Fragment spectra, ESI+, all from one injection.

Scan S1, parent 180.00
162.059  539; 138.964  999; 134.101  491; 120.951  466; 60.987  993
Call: Likely inorganic or metal-containing ion. This scan alone may not settle the call. Observed at 403 s.

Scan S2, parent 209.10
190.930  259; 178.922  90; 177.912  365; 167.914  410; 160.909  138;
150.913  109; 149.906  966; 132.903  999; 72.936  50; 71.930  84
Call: Likely inorganic or metal-containing ion. Observed at 404 s.

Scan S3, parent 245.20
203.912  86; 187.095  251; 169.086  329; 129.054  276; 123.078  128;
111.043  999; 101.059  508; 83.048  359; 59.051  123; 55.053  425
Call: Likely inorganic or metal-containing ion. This scan alone may not settle the call. Observed at 404 s.

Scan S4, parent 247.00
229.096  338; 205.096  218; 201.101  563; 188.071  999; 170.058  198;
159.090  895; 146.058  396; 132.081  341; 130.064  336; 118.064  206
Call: No confident formula. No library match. Observed at 404 s.

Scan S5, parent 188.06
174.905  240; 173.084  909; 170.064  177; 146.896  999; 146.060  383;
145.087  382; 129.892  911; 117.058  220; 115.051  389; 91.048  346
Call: Likely inorganic or metal-containing ion. This scan alone may not settle the call. Observed at 404 s.

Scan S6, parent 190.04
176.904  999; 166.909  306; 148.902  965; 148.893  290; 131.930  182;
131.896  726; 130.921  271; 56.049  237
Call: Likely inorganic or metal-containing ion. This scan alone may not settle the call. Observed at 405 s.

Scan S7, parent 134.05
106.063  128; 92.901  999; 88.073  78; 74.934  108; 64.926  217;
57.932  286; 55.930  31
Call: Likely inorganic or metal-containing ion. Observed at 405 s.

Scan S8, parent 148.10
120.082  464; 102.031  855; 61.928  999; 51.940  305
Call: Likely inorganic or metal-containing ion. This scan alone may not settle the call. Observed at 405 s.

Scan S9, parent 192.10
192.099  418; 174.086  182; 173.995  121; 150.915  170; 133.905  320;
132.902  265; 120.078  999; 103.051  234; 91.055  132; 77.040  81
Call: Likely inorganic or metal-containing ion. This scan alone may not settle the call. Observed at 405 s.

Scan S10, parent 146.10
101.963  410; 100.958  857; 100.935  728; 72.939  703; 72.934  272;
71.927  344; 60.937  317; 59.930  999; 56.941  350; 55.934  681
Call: Likely inorganic or metal-containing ion. Observed at 405 s.

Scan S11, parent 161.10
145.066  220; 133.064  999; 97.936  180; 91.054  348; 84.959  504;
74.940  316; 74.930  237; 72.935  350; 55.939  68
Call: Likely inorganic or metal-containing ion. This scan alone may not settle the call. Observed at 405 s.

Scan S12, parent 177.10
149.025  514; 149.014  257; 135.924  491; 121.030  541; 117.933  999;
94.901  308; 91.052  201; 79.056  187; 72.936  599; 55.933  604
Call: Likely inorganic or metal-containing ion. This scan alone may not settle the call. The spectrum may be mixed. Observed at 405 s.

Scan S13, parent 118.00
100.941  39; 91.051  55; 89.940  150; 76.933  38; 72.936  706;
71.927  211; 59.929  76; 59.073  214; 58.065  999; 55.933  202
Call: Likely inorganic or metal-containing ion. Observed at 406 s.

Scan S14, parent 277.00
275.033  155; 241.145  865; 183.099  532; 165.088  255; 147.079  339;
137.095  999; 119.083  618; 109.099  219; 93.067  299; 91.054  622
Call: Likely inorganic or metal-containing ion. This scan alone may not settle the call. Observed at 406 s.

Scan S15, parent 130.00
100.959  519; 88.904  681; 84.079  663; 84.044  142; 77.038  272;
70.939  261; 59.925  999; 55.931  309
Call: Likely inorganic or metal-containing ion. Observed at 406 s.

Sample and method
Species: Mus musculus
Mass spectrometer: ABI Sciex 5600 TripleTOF
Genotype: wild type
Treatment: none (chow diet)
Material: serum
This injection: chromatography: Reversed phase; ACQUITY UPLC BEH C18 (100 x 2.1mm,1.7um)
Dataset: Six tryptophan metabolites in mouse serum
